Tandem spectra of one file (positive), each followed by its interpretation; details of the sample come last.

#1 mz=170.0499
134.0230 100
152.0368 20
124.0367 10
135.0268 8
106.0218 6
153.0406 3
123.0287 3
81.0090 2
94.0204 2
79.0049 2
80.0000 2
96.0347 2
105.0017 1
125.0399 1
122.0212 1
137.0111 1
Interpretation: Probably not a sample metabolite as such: calcium adduct ion, CaC6H12NO2+. Confidence 0.59. Retention time: 0.4 min.

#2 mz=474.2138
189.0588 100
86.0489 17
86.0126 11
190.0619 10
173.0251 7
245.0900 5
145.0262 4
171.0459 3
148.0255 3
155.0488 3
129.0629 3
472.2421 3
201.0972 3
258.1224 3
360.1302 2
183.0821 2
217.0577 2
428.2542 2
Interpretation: Best ion formula, uncertain: C25H32NO8+. Confidence 0.64. Retention time: 1.0 min.

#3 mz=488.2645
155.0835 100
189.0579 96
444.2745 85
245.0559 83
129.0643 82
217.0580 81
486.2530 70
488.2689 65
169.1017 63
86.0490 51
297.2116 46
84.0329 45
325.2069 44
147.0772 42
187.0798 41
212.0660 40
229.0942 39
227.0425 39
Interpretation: Mass differences fit CO2 to 444.2745. Small ions: 169.1017 C13H13+. Formula: undetermined. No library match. Retention time: 1.1 min.

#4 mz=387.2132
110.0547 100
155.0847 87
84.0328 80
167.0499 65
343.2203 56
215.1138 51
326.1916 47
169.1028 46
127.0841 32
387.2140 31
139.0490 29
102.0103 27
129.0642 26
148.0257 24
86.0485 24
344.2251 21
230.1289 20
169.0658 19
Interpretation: Mass differences fit CO2 to 343.2203. Formula: undetermined. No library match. Retention time: 1.1 min.

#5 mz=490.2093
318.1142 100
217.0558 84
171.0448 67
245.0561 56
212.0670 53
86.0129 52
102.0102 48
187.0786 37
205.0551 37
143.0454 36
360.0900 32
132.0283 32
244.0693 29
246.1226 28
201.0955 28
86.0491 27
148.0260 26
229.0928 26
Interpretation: Formula: undetermined. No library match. Retention time: 1.3 min.

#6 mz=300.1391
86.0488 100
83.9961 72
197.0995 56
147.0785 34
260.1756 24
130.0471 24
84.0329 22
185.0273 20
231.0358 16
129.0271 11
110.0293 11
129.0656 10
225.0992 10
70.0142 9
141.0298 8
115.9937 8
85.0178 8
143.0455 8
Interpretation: Candidate ion formulas, none certain: C13H22N3O3S+, score 0.18. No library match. Retention time: 2.2 min.

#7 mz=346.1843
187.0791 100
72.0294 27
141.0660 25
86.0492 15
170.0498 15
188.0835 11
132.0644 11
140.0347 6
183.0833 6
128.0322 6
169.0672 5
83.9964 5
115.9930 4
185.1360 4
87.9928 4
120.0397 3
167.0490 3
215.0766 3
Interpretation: Small ions: 140.0347 C6H6NO3+, 132.0644 C5H10NO3+. Formula: undetermined. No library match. Retention time: 2.6 min.

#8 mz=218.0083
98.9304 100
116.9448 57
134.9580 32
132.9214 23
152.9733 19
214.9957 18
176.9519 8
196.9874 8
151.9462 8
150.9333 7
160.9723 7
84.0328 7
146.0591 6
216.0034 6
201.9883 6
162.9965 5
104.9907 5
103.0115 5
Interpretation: Likely inorganic or metal-containing ion. Confidence 0.80. Retention time: 3.2 min.

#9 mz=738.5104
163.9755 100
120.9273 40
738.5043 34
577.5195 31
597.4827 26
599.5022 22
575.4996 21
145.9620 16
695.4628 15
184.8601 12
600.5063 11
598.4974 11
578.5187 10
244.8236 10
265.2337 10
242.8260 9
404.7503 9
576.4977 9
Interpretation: Best ion formula, uncertain: C39H74NNaO8P+. Confidence 0.64. Retention time: 9.3 min.
Peak formulas, by exact mass: 145.9620: CH2NNaO4P+; 163.9755: C3H3NO5P+; 597.4827: C37H66NaO4+ loss of C2H8NO4P; 599.5022: C37H68NaO4+ loss of C2H6NO4P; 695.4628: C37H69NaO8P+ loss of C2H5N; 738.5043: C39H74NNaO8P+ precursor

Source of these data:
Species: Photobacterium galatheae
Acquired on: impact HD
Study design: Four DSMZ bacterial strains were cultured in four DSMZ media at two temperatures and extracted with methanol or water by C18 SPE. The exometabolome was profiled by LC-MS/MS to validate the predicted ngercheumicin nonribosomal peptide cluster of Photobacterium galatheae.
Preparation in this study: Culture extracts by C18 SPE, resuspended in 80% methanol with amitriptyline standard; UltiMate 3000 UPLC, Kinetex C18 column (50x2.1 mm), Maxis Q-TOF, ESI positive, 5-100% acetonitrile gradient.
Setting: growth temperature 28 C
Extract: water
Strain: DSM 100496
Medium: DSMZ medium 1
Data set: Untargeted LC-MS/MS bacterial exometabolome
Tags: Natural products
